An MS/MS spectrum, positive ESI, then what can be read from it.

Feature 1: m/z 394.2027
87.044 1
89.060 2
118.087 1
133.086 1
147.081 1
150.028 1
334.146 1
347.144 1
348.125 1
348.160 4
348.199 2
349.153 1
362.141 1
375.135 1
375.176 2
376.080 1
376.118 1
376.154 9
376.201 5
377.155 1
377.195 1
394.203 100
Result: Neutral losses: CH2O2 to 348.199, C2H6O to 348.160. Fragments with one fitting formula: 133.086 C6H13O3+, 118.087 C5H12NO2+, 89.060 C4H9O2+, 87.044 C4H7O2+. Possible markers: 89.060 (polyethylene glycol unit). Formula: undetermined. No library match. RT = 2.4 min

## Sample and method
Source given for the study: environmental samples
Instrument: Q Exactive
Preparation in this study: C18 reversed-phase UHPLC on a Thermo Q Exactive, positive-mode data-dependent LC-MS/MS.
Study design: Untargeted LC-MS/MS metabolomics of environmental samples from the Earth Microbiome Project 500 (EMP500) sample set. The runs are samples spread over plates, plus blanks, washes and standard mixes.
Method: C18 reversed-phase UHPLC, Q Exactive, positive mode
Title: EMP 500 Metabolomics
Tags: EMP500, Earth Microbiome Project, Metabolomics
